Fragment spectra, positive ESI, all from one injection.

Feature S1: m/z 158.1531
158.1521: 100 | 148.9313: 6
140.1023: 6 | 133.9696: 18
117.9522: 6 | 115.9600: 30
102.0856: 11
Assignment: Best ion formula, uncertain: C9H20NO+. A better scan would help confirm this. Observed at 6.1 min.

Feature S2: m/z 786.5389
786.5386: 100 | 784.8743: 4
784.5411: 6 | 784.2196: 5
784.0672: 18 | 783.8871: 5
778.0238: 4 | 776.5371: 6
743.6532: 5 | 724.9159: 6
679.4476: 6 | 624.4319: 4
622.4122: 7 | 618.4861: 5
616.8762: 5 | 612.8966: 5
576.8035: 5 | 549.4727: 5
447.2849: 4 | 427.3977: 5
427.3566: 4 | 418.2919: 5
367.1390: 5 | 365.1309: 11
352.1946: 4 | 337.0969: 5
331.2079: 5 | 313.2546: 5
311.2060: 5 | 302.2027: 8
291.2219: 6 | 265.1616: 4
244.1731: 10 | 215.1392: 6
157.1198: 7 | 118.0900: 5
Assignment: Best ion formula, uncertain: C46H77NO7P+. Another ion of the same compound would help confirm this. Observed at 6.2 min.

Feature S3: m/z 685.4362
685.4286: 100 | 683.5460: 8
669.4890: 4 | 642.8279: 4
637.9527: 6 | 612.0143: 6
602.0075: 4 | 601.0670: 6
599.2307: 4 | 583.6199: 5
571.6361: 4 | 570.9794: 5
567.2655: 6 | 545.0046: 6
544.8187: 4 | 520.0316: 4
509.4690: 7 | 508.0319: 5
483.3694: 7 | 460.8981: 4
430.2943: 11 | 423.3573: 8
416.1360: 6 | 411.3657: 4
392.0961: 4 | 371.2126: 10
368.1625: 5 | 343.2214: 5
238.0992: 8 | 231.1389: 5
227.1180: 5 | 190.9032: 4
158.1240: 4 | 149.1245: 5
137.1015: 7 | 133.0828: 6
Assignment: The ion is C42H63NaO4P+. Another ion of the same compound would help confirm this. Observed at 6.3 min.

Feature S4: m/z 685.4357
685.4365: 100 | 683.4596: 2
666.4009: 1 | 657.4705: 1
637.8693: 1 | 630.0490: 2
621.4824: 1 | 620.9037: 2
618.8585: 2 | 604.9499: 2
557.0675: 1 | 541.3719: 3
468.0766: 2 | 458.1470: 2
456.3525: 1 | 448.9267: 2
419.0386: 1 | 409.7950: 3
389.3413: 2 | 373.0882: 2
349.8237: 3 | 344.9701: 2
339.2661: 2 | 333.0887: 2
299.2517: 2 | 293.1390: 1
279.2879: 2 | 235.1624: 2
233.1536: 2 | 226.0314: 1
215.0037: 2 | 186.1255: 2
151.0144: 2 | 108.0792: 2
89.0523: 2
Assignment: The ion is C42H63NaO4P+. Another ion of the same compound would help confirm this. Observed at 6.3 min.

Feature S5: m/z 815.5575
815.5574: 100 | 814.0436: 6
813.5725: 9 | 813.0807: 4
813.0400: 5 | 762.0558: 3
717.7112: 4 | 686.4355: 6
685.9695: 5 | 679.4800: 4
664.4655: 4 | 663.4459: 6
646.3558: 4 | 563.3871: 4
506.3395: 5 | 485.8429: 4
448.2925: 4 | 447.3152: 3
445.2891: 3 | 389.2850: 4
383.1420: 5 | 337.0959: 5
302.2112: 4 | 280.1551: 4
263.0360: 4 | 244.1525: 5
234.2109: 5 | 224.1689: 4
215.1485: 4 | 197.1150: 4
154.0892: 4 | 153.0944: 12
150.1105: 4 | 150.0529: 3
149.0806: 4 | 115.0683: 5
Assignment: The ion is C46H81NaO8P+. Another ion of the same compound would help confirm this. Observed at 6.3 min.

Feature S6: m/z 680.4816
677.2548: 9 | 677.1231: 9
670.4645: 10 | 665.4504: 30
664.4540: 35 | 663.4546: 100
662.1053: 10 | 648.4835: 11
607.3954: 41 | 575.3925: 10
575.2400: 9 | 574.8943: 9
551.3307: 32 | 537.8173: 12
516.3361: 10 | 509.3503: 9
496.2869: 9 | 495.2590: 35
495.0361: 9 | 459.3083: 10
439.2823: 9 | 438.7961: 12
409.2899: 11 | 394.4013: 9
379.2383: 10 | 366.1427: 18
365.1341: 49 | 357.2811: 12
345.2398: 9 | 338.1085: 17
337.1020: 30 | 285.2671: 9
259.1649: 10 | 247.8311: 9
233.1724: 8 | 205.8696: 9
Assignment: Best ion formula, uncertain: C42H67NO4P+. Observed at 6.3 min.
Peak formulas, by exact mass: 663.4546 C42H64O4P+ loss of NH3 | 551.3307 C34H48O4P+ loss of C8H19N | 495.2590 C30H40O4P+ loss of C12H27N | 394.4013 C26H52NO+ | 379.2383 C22H36O3P+

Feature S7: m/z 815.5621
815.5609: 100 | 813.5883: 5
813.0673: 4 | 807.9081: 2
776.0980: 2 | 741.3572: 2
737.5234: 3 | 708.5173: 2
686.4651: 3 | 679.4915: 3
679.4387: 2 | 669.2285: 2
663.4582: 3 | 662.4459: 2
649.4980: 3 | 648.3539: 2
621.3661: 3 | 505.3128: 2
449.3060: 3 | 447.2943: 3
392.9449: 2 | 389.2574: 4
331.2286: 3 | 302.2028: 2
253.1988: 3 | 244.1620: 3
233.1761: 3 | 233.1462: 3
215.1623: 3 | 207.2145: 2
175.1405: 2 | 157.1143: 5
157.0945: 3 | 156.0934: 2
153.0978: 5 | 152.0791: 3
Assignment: Best ion formula, uncertain: C46H81NaO8P+. Another ion of the same compound would help confirm this. Observed at 6.3 min.

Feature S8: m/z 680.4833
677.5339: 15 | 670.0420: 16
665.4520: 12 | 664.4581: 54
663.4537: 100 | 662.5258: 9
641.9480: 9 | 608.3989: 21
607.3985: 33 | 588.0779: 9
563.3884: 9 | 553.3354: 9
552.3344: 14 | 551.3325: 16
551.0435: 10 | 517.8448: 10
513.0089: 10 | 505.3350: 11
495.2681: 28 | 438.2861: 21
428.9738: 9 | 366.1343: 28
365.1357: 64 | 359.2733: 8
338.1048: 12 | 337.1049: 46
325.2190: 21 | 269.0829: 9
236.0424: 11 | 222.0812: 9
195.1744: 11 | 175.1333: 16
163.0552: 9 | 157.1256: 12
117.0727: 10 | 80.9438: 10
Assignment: [M+NH4]+ of C42H63O4P, probably Tris(2,4-di-tert-butylphenyl)phosphate, CC(C)(C)c1ccc(OP(=O)(Oc2ccc(C(C)(C)C)cc2C(C)(C)C)Oc2ccc(C(C)(C)C)cc2C(C)(C)C)c(C(C)(C)C)c1. A better scan would help confirm this. Observed at 6.4 min.
Structure candidates for C42H63O4P [M+NH4]+, most likely first: Tris(2,4-di-tert-butylphenyl)phosphate, CC(C)(C)c1ccc(OP(=O)(Oc2ccc(C(C)(C)C)cc2C(C)(C)C)Oc2ccc(C(C)(C)C)cc2C(C)(C)C)c(C(C)(C)C)c1, p=72% | not listed, p=28%
Peak formulas, by exact mass: 663.4537 C42H64O4P+ loss of NH3 | 495.2681 C30H40O4P+ loss of C12H27N | 359.2733 C27H35+ | 195.1744 C13H23O+ | 163.0552 C13H7+

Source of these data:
Organism or sample type: Homo sapiens
Instrument: maXis
Sample: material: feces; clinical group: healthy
Dataset: DrugMetabolism
Repository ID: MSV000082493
